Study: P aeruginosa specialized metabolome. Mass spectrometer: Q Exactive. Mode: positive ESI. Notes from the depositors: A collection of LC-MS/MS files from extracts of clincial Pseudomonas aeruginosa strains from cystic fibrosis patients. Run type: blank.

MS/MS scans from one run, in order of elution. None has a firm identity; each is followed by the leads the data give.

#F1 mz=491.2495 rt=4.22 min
strong (>30%): 70.0650 [C4H8N+] 263.1382 [C14H19N2O3+]
medium (5-30%): 72.0807 [C4H10N+] 491.2473 [C24H35N4O7+ precursor]
weak (<5%): 102.0547 [C4H8NO2+] 120.0805 [C8H10N+]
Annotation?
Ion formula probably C24H35N4O7+. This scan alone may not settle the call.

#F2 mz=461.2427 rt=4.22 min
strong (>30%): 70.0650 [C4H8N+] 110.0711 [C5H8N3+] 223.1547
medium (5-30%): 138.0659 [C6H8N3O+] 157.0967 [C7H13N2O2+] 178.1335 [C10H16N3+] 229.1539 [C11H21N2O3+] 251.1494
weak (<5%): 86.0962 [C5H12N+] 183.1488 [C10H19N2O+] 206.1286 [C11H16N3O+]
Which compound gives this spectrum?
Ion formula probably C20H37N4O6S+. This scan alone may not settle the call.

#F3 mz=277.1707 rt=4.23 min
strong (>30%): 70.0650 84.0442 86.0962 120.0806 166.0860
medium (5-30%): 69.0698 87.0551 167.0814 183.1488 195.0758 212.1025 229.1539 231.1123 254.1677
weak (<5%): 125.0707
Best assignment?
Tentative formulas, best first: C19H21N2+ (score 0.21, explains 40%). Low-mass fragments fit 120.0806 C8H10N+, 87.0551 C3H7N2O+, 86.0962 C5H12N+, 84.0442 C4H6NO+, 70.0650 C4H8N+, 69.0698 C5H9+. Possible markers: 120.0806 (phenylalanine immonium), 86.0962 (leucine or isoleucine immonium), 84.0442 (glutamate or glutamine fragment).

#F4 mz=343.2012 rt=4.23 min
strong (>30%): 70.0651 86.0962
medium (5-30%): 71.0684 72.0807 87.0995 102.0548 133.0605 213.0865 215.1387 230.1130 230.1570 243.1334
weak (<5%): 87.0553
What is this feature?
Low-mass fragments fit 102.0548 C4H8NO2+, 86.0962 C5H12N+, 72.0807 C4H10N+, 70.0651 C4H8N+. Possible markers: 86.0962 (leucine or isoleucine immonium), 70.0651 (proline immonium).

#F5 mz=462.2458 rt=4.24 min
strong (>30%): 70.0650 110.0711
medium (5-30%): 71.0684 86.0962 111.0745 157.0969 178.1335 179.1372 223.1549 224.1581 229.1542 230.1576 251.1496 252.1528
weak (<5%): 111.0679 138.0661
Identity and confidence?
Ion formula probably C20H37N4O6S+. The selected precursor is its M+1 isotope peak.

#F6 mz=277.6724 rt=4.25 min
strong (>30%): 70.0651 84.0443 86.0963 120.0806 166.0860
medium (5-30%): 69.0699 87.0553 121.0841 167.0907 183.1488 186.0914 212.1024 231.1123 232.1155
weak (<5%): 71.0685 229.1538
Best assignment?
Low-mass fragments fit 70.0651 C4H8N+, 69.0699 C5H9+. Possible markers: 70.0651 (proline immonium).

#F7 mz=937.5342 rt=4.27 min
strong (>30%): 70.0651 [C4H8N+] 169.1329 [C9H17N2O+] 197.1279 [C10H17N2O2+] 937.5345 [C43H73N10O13+ precursor]
medium (5-30%): 72.0807 [C4H10N+] 74.0599 [C3H8NO+] 84.0443 [C4H6NO+] 101.0707 [C4H9N2O+] 116.0709 [C5H10NO2+] 119.0813 [C4H11N2O2+] 213.1230 [C10H17N2O3+] 230.1136 [C9H16N3O4+] 296.1963 [C15H26N3O3+] 298.1761 [C14H24N3O4+] 725.4230
weak (<5%): 153.1027 [C8H13N2O+] 171.1486 [C9H19N2O+] 195.0764 [C9H11N2O3+] 199.1067 [C9H15N2O3+] 213.0865 [C9H13N2O4+] 229.1542 [C11H21N2O3+] 407.3129 [C21H39N6O2+]
What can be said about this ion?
Ion formula probably C43H73N10O13+.

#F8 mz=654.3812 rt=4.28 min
strong (>30%): 70.0650 [C4H8N+] 86.0962 [C5H12N+] 427.2536 654.3817 [C30H52N7O9+ precursor]
medium (5-30%): 98.0598 [C5H8NO+] 126.0547 [C6H8NO2+] 155.1177 [C8H15N2O+] 183.1488 [C10H19N2O+] 195.1120 [C10H15N2O2+] 200.1391 [C9H18N3O2+] 211.1436 [C11H19N2O2+] 330.2013 [C15H28N3O5+]
weak (<5%): 308.1962 [C16H26N3O3+]
Best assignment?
Tentatively CCC(C)C(NC(=O)C(N)CC(N)=O)C(=O)N1CCCC1C(=O)N1CCCC1C(=O)NC(CC(C)C)C(=O)NC(C(=O)O)C(C)O or a related isomer (C30H51N7O9, [M+H]+). Class: Polypeptides.
Possible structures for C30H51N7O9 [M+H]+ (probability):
- CCC(C)C(NC(=O)C(N)CC(N)=O)C(=O)N1CCCC1C(=O)N1CCCC1C(=O)NC(CC(C)C)C(=O)NC(C(=O)O)C(C)O: 0.52
- CC(C)CC(NC(=O)C1CCCN1C(=O)C1CCCN1C(=O)C(CC(C)C)NC(=O)C(N)CC(N)=O)C(=O)NC(C(=O)O)C(C)O: 0.06
- CCC(C)C(NC(=O)C1CCCN1C(=O)C1CCCN1C(=O)C(NC(=O)C(N)CC(N)=O)C(C)CC)C(=O)NC(C(=O)O)C(C)O (in silico): 0.03
- other: 0.39
